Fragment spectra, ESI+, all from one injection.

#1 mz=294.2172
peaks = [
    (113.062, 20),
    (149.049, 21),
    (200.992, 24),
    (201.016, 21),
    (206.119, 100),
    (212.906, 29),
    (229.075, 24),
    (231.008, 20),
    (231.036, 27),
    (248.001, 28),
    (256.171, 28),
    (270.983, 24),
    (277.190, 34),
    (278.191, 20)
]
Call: The ion is C16H28N3O2+. This scan alone may not settle the call. It comes off at 159 s.

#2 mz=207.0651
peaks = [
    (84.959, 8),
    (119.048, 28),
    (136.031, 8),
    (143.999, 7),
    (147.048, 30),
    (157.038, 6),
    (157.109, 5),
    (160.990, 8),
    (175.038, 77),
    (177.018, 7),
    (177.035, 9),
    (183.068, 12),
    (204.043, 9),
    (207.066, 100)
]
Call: The ion is C11H11O4+. This scan alone may not settle the call. It comes off at 161 s.

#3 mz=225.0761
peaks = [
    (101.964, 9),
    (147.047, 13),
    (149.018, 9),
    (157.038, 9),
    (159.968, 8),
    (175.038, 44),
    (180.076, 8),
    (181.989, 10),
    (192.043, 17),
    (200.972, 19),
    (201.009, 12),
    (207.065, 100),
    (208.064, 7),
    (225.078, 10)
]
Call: Tentatively Sinapic acid, COc1cc(C=CC(=O)O)cc(OC)c1O or a related isomer (C11H12O5, [M+H]+). Estimated probability 0.56. It comes off at 163 s.
Possible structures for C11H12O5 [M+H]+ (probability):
- Sinapic acid, COc1cc(C=CC(=O)O)cc(OC)c1O (0.34)
- 3-(3-hydroxy-4,5-dimethoxyphenyl)prop-2-enoic acid, COc1cc(C=CC(=O)O)cc(O)c1OC (0.05)
- 4-hydroxy-3-(1-hydroxycyclopropyl)-5-methoxybenzoic acid, COc1cc(C(=O)O)cc(C2(O)CC2)c1O (0.04)
- none of these (0.57)
Fragment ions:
- 207.065 C11H11O4+
- 225.078 precursor

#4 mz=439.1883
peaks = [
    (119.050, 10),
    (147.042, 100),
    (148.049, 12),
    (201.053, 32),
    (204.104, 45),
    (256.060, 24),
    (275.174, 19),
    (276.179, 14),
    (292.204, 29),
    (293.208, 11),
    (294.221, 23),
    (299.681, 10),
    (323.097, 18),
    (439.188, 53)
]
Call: Ion C24H27N2O6+, likely [M+H]+ of C24H26N2O6; structure open. This scan alone may not settle the call. Estimated probability 0.70. It comes off at 165 s.
Fragment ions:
- 119.050 C8H7O+
- 147.042 C4H7N2O4+
- 201.053 C7H9N2O5+
- 204.104 C12H14NO2+
- 256.060 C14H10NO4+
- 276.179 C20H22N+
- 439.188 precursor

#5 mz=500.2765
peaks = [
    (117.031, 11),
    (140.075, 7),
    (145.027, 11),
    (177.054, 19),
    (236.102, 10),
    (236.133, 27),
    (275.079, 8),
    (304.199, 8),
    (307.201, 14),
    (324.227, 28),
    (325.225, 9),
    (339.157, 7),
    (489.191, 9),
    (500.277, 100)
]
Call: Tentative composition C27H38N3O6+. It comes off at 168 s.

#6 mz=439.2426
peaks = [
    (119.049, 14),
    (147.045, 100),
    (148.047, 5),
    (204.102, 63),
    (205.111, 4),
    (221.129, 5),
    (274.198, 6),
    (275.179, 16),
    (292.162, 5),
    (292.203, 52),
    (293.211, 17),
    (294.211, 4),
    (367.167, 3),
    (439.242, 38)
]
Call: Tentative composition C25H32N3O4+. The selected precursor is its M+1 isotope peak. Estimated probability 0.52. It comes off at 168 s.

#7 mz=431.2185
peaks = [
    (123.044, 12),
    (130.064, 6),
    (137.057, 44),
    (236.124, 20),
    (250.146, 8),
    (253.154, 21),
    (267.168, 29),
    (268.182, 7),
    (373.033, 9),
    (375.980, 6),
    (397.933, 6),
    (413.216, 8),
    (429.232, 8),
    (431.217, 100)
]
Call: Tentative composition C23H31N2O6+. This scan alone may not settle the call. Estimated probability 0.89. It comes off at 171 s.
Fragment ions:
- 123.044 C7H7O2+
- 137.057 C3H9N2O4+
- 250.146 C14H20NO3+
- 431.217 precursor

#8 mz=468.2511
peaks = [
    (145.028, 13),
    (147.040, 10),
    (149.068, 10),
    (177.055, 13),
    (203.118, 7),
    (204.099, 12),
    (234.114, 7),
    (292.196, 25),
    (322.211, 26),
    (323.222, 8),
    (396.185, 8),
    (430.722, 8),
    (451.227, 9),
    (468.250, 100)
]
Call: Tentative composition C26H34N3O5+. Estimated probability 0.56. It comes off at 171 s.
Possible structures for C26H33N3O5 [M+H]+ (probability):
- COc1cc(C=CC(=O)NCCCN(CCCCN)C(=O)C=Cc2ccc(O)cc2)ccc1O (0.08)
- COc1cc(C=CC(=O)NCCCCN(CCCN)C(=O)C=Cc2ccc(O)cc2)ccc1O (0.07)
- COc1cc(C=CC(=O)NCCCCNCCCNC(=O)C=Cc2ccc(O)cc2)ccc1O (0.05)
- none of these (0.80)
Fragment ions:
- 147.040 C4H7N2O4+
- 177.055 C10H9O3+
- 203.118 C12H15N2O+
- 204.099 C7H14N3O4+
- 234.114 C13H16NO3+
- 322.211 C17H28N3O3+
- 396.185 C23H26NO5+
- 451.227 C26H31N2O5+
- 468.250 precursor

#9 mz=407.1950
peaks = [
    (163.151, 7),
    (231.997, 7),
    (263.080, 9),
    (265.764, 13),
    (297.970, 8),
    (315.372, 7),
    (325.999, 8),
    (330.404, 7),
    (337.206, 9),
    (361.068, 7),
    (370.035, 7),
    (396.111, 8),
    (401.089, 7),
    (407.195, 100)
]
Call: Tentative composition C22H28N2NaO4+. This ion alone may not settle the call. It comes off at 179 s.

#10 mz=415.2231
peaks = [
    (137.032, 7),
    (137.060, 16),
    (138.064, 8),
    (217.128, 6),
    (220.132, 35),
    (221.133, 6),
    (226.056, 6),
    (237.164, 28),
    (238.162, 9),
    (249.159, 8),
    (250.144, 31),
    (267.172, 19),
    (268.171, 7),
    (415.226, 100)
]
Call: Ion C23H31N2O5+, likely [M+H]+ of C23H30N2O5; structure open. Likely class: Phenols. This scan alone may not settle the call. Estimated probability 0.90. It comes off at 183 s.
Possible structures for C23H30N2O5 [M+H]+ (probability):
- COc1cc(CCC(=O)NCCCCNC(=O)CCc2ccc(O)cc2)ccc1O (in silico) (0.18)
- none of these (0.82)
Fragment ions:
- 137.060 C8H9O2+
- 237.164 C18H21+
- 238.162 C17H20N+
- 250.144 C14H20NO3+
- 267.172 C14H23N2O3+
- 268.171 C18H22NO+
- 415.226 precursor

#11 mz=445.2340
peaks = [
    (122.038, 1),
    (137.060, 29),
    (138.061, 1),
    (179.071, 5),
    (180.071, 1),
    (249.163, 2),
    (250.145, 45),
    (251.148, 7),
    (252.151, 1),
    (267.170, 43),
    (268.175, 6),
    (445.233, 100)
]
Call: [M+H]+ of C24H32N2O6; best candidate, uncertain: JBIR-94, COc1cc(CCC(=O)NCCCCNC(=O)CCc2ccc(O)c(OC)c2)ccc1O. Estimated probability 0.67. It comes off at 187 s.
Possible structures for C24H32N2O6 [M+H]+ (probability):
- JBIR-94, COc1cc(CCC(=O)NCCCCNC(=O)CCc2ccc(O)c(OC)c2)ccc1O (0.67)
- none of these (0.33)
Fragment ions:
- 137.060 C8H9O2+
- 179.071 C10H11O3+
- 250.145 C14H20NO3+
- 267.170 C14H23N2O3+
- 445.233 precursor

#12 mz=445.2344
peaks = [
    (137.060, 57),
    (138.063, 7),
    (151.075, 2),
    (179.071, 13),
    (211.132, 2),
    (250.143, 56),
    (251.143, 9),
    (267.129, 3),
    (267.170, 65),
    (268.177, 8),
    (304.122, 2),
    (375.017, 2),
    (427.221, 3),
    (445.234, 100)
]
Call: [M+H]+ of C24H32N2O6; best candidate, uncertain: JBIR-94, COc1cc(CCC(=O)NCCCCNC(=O)CCc2ccc(O)c(OC)c2)ccc1O. Estimated probability 0.64. It comes off at 188 s.
Possible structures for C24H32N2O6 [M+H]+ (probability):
- JBIR-94, COc1cc(CCC(=O)NCCCCNC(=O)CCc2ccc(O)c(OC)c2)ccc1O (0.64)
- none of these (0.36)
Fragment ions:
- 137.060 C8H9O2+
- 179.071 C10H11O3+
- 250.143 C14H20NO3+
- 267.170 C14H23N2O3+
- 268.177 C11H26NO6+
- 427.221 C24H31N2O5+
- 445.234 precursor

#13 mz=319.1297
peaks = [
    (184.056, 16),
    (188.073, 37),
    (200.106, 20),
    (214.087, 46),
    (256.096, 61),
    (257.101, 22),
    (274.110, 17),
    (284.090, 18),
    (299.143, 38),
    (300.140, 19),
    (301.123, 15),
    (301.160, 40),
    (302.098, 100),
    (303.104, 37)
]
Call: Tentative composition C16H19N2O5+. This scan alone may not settle the call. Some main peaks are unassigned, so the spectrum may be mixed. It comes off at 190 s.

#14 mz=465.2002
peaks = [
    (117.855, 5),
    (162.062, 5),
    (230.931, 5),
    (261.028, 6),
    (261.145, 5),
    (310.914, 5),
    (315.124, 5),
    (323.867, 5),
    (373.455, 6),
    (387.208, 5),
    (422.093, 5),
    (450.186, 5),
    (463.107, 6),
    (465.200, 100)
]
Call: Tentative composition C24H30N2NaO6+. This ion alone may not settle the call. It comes off at 190 s.

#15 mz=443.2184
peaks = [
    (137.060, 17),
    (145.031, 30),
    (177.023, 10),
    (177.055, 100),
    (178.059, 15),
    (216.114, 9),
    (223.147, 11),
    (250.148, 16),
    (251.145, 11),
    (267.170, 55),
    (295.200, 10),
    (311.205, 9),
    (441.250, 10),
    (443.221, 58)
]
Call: Tentative composition C24H31N2O6+. Estimated probability 0.59. It comes off at 191 s.
Fragment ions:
- 137.060 C8H9O2+
- 145.031 C9H5O2+
- 177.055 C10H9O3+
- 251.145 C18H19O+
- 267.170 C14H23N2O3+
- 311.205 C21H27O2+
- 443.221 precursor

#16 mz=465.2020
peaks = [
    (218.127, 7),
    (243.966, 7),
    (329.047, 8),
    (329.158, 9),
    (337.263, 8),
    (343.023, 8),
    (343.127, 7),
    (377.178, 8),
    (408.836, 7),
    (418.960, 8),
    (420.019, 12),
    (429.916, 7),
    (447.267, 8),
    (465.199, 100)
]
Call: Tentative composition C24H30N2NaO6+. This ion alone may not settle the call. It comes off at 191 s.

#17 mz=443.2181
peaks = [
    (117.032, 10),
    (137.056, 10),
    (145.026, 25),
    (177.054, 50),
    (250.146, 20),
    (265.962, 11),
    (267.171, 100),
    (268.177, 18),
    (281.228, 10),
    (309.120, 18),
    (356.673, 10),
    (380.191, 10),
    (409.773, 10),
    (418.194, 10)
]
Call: Tentative composition C24H31N2O6+. Estimated probability 0.77. It comes off at 191 s.
Fragment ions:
- 117.032 C3H5N2O3+
- 137.056 C3H9N2O4+
- 145.026 C4H5N2O4+
- 177.054 C10H9O3+
- 250.146 C14H20NO3+
- 267.171 C14H23N2O3+
- 281.228 C21H29+
- 380.191 C23H26NO4+

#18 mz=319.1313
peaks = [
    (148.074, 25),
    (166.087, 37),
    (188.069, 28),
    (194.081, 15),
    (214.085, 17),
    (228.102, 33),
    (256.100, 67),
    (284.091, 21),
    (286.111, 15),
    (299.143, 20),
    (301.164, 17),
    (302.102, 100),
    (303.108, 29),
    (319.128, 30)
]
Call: Tentative composition C16H19N2O5+. This scan alone may not settle the call. Estimated probability 0.75. It comes off at 192 s.
Fragment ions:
- 166.087 C9H12NO2+
- 194.081 C10H12NO3+
- 228.102 C14H14NO2+
- 256.100 C15H14NO3+
- 284.091 C16H14NO4+
- 302.102 C16H16NO5+
- 319.128 precursor

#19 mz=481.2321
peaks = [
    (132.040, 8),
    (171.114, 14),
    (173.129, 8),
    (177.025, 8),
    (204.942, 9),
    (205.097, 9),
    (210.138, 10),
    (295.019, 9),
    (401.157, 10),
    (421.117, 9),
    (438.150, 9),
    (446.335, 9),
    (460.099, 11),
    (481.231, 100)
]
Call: Tentative composition C25H34N2NaO6+. This ion alone may not settle the call. It comes off at 198 s.

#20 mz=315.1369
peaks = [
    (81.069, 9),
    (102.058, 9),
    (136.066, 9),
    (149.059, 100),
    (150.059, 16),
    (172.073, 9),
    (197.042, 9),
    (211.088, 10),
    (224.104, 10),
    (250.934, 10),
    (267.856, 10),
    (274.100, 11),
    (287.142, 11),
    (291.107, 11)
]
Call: Ion C17H19N2O4+, likely [M+H]+ of C17H18N2O4; structure open. This scan alone may not settle the call. Estimated probability 0.82. It comes off at 200 s.
Fragment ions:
- 81.069 C6H9+
- 149.059 C9H9O2+
- 211.088 C13H11N2O+
- 287.142 C16H19N2O3+

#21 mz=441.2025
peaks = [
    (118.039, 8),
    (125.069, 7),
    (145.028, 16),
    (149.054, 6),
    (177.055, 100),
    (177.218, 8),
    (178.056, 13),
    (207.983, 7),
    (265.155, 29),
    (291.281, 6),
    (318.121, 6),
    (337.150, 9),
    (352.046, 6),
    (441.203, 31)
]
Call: Likely Diferuloyl putrescine, COc1cc(C=CC(=O)NCCCCNC(=O)C=Cc2ccc(O)c(OC)c2)ccc1O or a close isomer (C24H28N2O6, [M+H]+). Estimated probability 0.76. It comes off at 202 s.
Possible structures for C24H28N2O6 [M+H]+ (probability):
- Diferuloyl putrescine, COc1cc(C=CC(=O)NCCCCNC(=O)C=Cc2ccc(O)c(OC)c2)ccc1O (0.47)
- COc1ccc(C=CC(=O)NCCCCNC(=O)C=Cc2ccc(OC)c(O)c2)cc1O (0.09)
- none of these (0.44)
Fragment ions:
- 145.028 C9H5O2+
- 177.055 C10H9O3+
- 265.155 C14H21N2O3+
- 441.203 precursor

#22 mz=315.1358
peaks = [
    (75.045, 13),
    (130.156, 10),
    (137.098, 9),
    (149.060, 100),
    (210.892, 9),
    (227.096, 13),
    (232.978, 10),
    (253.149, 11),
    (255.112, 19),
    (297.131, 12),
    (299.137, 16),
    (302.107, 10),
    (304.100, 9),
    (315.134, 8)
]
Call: Ion C17H19N2O4+, likely [M+H]+ of C17H18N2O4; structure open. Estimated probability 0.80. It comes off at 208 s.
Fragment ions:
- 75.045 C3H7O2+
- 137.098 C9H13O+
- 149.060 C9H9O2+
- 255.112 C15H15N2O2+
- 315.134 precursor

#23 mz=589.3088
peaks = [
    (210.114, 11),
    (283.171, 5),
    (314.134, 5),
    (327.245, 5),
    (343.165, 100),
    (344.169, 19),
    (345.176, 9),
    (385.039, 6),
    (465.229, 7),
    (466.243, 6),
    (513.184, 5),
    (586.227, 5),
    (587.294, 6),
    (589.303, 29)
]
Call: [M+H]+ of C33H40N4O6; best candidate, uncertain: C=CC1=C(C)C(CC2=NC(=Cc3[nH]c(CC4NC(=O)C(C)=C4CC)c(C)c3CCC(=O)O)C(CCC(=O)O)=C2C)NC1=O. This scan alone may not settle the call. Estimated probability 0.54. It comes off at 212 s.
Possible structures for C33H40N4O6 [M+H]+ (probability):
- C=CC1=C(C)C(CC2=NC(=Cc3[nH]c(CC4NC(=O)C(C)=C4CC)c(C)c3CCC(=O)O)C(CCC(=O)O)=C2C)NC1=O (0.54)
- none of these (0.46)
Fragment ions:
- 210.114 C11H16NO3+
- 283.171 C19H23O2+
- 314.134 C13H20N3O6+
- 327.245 C21H31N2O+
- 465.229 C28H33O6+
- 466.243 C31H32NO3+
- 589.303 precursor

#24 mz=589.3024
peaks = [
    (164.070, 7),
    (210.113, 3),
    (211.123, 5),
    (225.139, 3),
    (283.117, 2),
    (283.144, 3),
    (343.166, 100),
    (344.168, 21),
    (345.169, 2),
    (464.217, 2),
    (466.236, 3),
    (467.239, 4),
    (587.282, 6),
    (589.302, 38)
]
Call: [M+H]+ of C33H40N4O6; best candidate, uncertain: C=CC1=C(C)C(CC2=NC(=Cc3[nH]c(CC4NC(=O)C(C)=C4CC)c(C)c3CCC(=O)O)C(CCC(=O)O)=C2C)NC1=O. Estimated probability 0.58. It comes off at 215 s.
Possible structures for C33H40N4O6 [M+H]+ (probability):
- C=CC1=C(C)C(CC2=NC(=Cc3[nH]c(CC4NC(=O)C(C)=C4CC)c(C)c3CCC(=O)O)C(CCC(=O)O)=C2C)NC1=O (0.58)
- none of these (0.42)
Fragment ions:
- 211.123 C14H15N2+
- 589.302 precursor

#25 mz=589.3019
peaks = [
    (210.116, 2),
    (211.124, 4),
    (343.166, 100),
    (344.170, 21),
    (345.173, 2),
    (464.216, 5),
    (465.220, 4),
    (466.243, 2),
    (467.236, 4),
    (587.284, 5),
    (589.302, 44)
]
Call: [M+H]+ of C33H40N4O6; best candidate, uncertain: C=CC1=C(C)C(CC2=NC(=Cc3[nH]c(CC4NC(=O)C(C)=C4CC)c(C)c3CCC(=O)O)C(CCC(=O)O)=C2C)NC1=O. Estimated probability 0.59. It comes off at 216 s.
Possible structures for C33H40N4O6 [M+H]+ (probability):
- C=CC1=C(C)C(CC2=NC(=Cc3[nH]c(CC4NC(=O)C(C)=C4CC)c(C)c3CCC(=O)O)C(CCC(=O)O)=C2C)NC1=O (0.59)
- none of these (0.41)
Fragment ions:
- 211.124 C14H15N2+
- 464.216 C26H30N3O5+
- 589.302 precursor

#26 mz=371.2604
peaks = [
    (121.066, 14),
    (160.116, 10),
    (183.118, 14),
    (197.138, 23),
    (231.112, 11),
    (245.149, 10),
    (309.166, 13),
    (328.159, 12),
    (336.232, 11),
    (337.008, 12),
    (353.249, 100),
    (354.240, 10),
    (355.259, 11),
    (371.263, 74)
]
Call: Tentative composition C24H35O3+. Estimated probability 0.78. It comes off at 216 s.
Fragment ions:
- 121.066 C8H9O+
- 183.118 C14H15+
- 353.249 C24H33O2+
- 371.263 precursor

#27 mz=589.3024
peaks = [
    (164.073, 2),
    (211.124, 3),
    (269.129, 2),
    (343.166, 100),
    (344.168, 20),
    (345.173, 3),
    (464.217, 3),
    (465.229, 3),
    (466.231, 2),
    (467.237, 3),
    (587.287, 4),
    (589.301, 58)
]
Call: [M+H]+ of C33H40N4O6; best candidate, uncertain: C=CC1=C(C)C(CC2=NC(=Cc3[nH]c(CC4NC(=O)C(C)=C4CC)c(C)c3CCC(=O)O)C(CCC(=O)O)=C2C)NC1=O. Estimated probability 0.59. It comes off at 217 s.
Possible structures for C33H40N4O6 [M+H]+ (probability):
- C=CC1=C(C)C(CC2=NC(=Cc3[nH]c(CC4NC(=O)C(C)=C4CC)c(C)c3CCC(=O)O)C(CCC(=O)O)=C2C)NC1=O (0.59)
- none of these (0.41)

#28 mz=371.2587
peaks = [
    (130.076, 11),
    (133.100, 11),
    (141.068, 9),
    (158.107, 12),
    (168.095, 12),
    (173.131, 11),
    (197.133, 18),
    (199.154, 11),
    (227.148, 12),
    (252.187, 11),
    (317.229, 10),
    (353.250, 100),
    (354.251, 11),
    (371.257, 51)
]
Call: Tentative composition C24H35O3+. Estimated probability 0.56. It comes off at 217 s.
Fragment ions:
- 197.133 C15H17+
- 317.229 C24H29+
- 353.250 C24H33O2+
- 371.257 precursor

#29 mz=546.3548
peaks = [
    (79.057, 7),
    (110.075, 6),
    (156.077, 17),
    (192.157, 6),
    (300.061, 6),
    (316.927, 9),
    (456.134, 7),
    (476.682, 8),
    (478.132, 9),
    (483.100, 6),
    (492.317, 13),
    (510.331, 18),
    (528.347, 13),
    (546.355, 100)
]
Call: The ion is C30H48N3O6+. This scan alone may not settle the call. It comes off at 222 s.

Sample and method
Species: Homo sapiens
Mass spectrometer: impact
Extract: ethanol-water (9:1)
Method: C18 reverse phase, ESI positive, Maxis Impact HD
Material: feces
Clinical group: healthy
Time: day 6
Project: Malawi Legume Study
